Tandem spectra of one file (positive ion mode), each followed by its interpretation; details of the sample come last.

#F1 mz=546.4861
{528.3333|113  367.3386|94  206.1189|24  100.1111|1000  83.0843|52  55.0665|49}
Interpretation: Formula candidates: C35H64NO3+, score 0.54. Top candidate: [M+H]+ of C35H63NO3. Under C35H64NO3+: assigned ions: 100.1111 C6H14N+, 83.0843 C6H11+. RT 5.5 min.

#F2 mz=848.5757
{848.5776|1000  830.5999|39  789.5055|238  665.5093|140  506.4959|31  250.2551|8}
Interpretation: Likely formula C46H84NO9P ([M+Na]+, ion C46H84NNaO9P+). Likely class: Glycerophospholipids. Estimated probability 0.89. RT 5.4 min.
Annotated peaks: 848.5776 = C46H84NNaO9P+ (precursor); 789.5055 = C43H75NaO9P+ (loss of C3H9N)

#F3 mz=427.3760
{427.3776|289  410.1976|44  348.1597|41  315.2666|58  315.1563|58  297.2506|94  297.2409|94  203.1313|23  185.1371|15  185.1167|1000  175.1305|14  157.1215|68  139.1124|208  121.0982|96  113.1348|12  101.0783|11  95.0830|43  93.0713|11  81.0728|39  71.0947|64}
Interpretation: Likely formula C26H50O4 ([M+H]+, ion C26H51O4+). Likely class: Fatty Acyls. A better scan would help confirm this. Estimated probability 0.92. RT 5.4 min.
Chance of each structure for C26H50O4 [M+H]+: Dioctyl sebacate, CCCCCCCCOC(=O)CCCCCCCCC(=O)OCCCCCCCC, p=30%; bis (2ethylhexyl) sebacate, CCCCC(CC)COC(=O)CCCCCCCCC(=O)OCC(CC)CCCC, p=13%; bis(6-methylheptyl) decanedioate, CC(C)CCCCCOC(=O)CCCCCCCCC(=O)OCCCCCC(C)C, p=4%; none of these, p=53%
Annotated peaks: 427.3776 = C26H51O4+ (precursor); 297.2409 = C18H33O3+; 185.1167 = C10H17O3+; 157.1215 = C9H17O2+; 139.1124 = C9H15O+

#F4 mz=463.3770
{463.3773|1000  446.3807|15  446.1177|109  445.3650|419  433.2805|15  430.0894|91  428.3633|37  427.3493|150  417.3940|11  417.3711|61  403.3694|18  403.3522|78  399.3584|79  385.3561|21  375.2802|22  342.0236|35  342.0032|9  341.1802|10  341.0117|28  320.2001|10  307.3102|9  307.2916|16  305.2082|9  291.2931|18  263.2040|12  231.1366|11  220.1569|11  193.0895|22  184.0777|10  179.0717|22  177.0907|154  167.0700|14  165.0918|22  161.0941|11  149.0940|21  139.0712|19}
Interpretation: Tentative composition C29H51O4+. A better scan would help confirm this. Estimated probability 0.73. RT 5.0 min.
Chance of each structure for C29H50O4 [M+H]+: Alpha-Tocospiro A, CC(=O)C1(O)C(C)=C(C)C(=O)C12CCC(C)(CCCC(C)CCCC(C)CCCC(C)C)O2, p=13%; CC(=O)C12OC(C)(CCCC(C)CCCC(C)CCCC(C)C)CCC1(O)C(=O)C(C)=C2C, p=10%; CC1=C(C)C(=O)C2(CCC(C)(O)CCCC(C)CCCC(C)CCCC(C)C)OC2(C)C1=O, p=6%; none of these, p=71%
Annotated peaks: 463.3773 = C29H51O4+ (precursor); 445.3650 = C29H49O3+ (loss of H2O); 417.3711 = C28H49O2+ (loss of CH2O2); 177.0907 = C11H13O2+; 165.0918 = C10H13O2+

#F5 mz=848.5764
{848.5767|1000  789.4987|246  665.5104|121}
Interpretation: Likely the lipid PC 38:4;O (C46H84NO9P, [M+Na]+). Estimated probability 0.88. RT 5.7 min.
Annotated peaks: 848.5767 = C46H84NNaO9P+ (precursor); 789.4987 = C43H75NaO9P+ (loss of C3H9N)

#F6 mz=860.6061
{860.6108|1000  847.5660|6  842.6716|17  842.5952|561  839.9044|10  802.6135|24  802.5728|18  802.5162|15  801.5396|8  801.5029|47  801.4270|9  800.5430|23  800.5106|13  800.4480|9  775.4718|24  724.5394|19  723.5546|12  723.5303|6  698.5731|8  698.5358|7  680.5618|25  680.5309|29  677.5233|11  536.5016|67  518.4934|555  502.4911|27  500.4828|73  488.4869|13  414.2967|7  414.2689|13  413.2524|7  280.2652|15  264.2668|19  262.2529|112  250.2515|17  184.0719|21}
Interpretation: Tentatively the lipid Hex2Cer 34:2;O2 (C46H85NO13, [M+H]+). Estimated probability 0.80. RT 5.3 min.
Annotated peaks: 860.6108 = C46H86NO13+ (precursor); 842.5952 = C46H84NO12+ (loss of H2O); 680.5618 = C44H74NO4+; 680.5309 = C36H74NO10+; 536.5016 = C34H66NO3+; 518.4934 = C34H64NO2+; 500.4828 = C34H62NO+; 262.2529 = C18H32N+

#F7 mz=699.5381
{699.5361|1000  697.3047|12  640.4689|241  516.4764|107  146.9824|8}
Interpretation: Likely formula C37H77N2O6P ([M+Na]+, ion C37H77N2NaO6P+). Estimated probability 0.96. RT 5.4 min.
Annotated peaks: 699.5361 = C37H77N2NaO6P+ (precursor); 640.4689 = C34H68NNaO6P+ (loss of C3H9N)

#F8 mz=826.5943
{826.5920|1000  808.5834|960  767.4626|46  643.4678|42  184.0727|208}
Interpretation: Tentatively the lipid PC 38:4;O (C46H84NO9P, [M+H]+). A better scan would help confirm this. Estimated probability 0.63. RT 5.6 min.
Annotated peaks: 826.5920 = C46H85NO9P+ (precursor); 808.5834 = C46H83NO8P+ (loss of H2O); 643.4678 = C36H68O7P+; 184.0727 = C5H15NO4P+

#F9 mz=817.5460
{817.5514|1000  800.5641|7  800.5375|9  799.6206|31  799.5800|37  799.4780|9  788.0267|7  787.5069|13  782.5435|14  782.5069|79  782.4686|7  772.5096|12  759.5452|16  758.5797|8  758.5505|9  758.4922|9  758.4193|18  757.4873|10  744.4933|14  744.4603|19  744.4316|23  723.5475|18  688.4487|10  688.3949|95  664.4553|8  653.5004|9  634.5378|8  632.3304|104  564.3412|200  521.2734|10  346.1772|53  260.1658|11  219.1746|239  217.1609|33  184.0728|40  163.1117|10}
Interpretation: Likely formula C48H69N3O7 ([M+NH4]+, ion C48H73N4O7+). Likely class: Benzene and substituted derivatives. Estimated probability 0.71. RT 5.4 min.
Chance of each structure for C48H69N3O7 [M+NH4]+: CC(C)(C)c1cc(Cn2c(=O)n(Cc3cc(C(C)(C)C)c(O)c(C(C)(C)C)c3)c(=O)n(C(O)c3cc(C(C)(C)C)c(O)c(C(C)(C)C)c3)c2=O)cc(C(C)(C)C)c1O (in silico), p=12%; CC(C)(C)c1cc(Cn2c(=O)n(Cc3cc(C(C)(C)C)c(O)c(C(C)(C)C)c3)c(=O)n(Cc3cc(C(C)(C)C)c(O)c(C(C)(C)CO)c3)c2=O)cc(C(C)(C)C)c1O (in silico), p=4%; none of these, p=84%
Annotated peaks: 817.5514 = C48H73N4O7+ (precursor); 782.5069 = C48H68N3O6+ (loss of H2O + NH3); 759.5452 = C46H71N4O5+ (loss of C2H2O2); 757.4873 = C45H65N4O6+ (loss of C3H8O); 744.4933 = C45H66N3O6+ (loss of C3H7NO); 744.4603 = C44H62N3O7+ (loss of C4H11N); 688.4487 = C45H58N3O3+; 688.3949 = C40H54N3O7+; 632.3304 = C36H46N3O7+; 564.3412 = C33H46N3O5+; 346.1772 = C18H24N3O4+; 260.1658 = C16H22NO2+; 219.1746 = C15H23O+; 163.1117 = C11H15O+

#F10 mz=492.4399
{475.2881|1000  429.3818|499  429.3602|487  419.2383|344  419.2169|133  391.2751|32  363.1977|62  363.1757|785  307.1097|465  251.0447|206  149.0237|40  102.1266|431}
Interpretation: Tentative composition C31H58NO3+. A better scan would help confirm this. Some main peaks are unassigned, so the spectrum may be mixed. RT 5.5 min.

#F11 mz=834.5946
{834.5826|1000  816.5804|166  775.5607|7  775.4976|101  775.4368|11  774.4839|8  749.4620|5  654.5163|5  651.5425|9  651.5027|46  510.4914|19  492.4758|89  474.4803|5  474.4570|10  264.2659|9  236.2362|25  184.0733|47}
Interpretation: Tentatively the lipid Hex2Cer 32:1;O2 (C44H83NO13, [M+H]+). Estimated probability 0.52. RT 5.2 min.
Annotated peaks: 816.5804 = C44H82NO12+ (loss of H2O); 651.5425 = C36H75O9+; 651.5027 = C35H71O10+; 510.4914 = C32H64NO3+; 492.4758 = C32H62NO2+; 236.2362 = C16H30N+; 184.0733 = C9H12O4+•

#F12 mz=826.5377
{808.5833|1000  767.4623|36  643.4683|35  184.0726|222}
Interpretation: The ion is C46H78NNaO8P+. A better scan would help confirm this. RT 5.5 min.

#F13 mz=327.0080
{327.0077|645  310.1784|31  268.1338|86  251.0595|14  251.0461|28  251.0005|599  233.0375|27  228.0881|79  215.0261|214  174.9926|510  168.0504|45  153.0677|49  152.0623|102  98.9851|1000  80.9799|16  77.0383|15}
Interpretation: Likely formula C9H18Cl3O4P ([M+H]+, ion C9H19Cl3O4P+). RT 5.4 min.

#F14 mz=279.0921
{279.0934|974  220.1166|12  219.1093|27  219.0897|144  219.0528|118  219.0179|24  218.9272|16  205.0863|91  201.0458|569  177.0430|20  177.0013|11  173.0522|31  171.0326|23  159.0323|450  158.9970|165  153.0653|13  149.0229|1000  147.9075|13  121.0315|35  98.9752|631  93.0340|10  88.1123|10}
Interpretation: The ion is C18H16OP+. Some main peaks are unassigned, so the spectrum may be mixed. RT 4.9 min.

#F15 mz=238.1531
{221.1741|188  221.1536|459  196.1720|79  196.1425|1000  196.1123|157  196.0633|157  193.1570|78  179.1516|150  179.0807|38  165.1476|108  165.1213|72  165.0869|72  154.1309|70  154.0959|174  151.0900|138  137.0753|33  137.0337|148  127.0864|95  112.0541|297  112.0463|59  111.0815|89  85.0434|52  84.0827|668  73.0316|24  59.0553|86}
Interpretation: Neutral losses: C2H2O to 196.1425. Low-mass fragments fit 111.0815 C7H11O+. RT 5.0 min.

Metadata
Organism or sample type: Homo sapiens
This injection: material: plasma
Study: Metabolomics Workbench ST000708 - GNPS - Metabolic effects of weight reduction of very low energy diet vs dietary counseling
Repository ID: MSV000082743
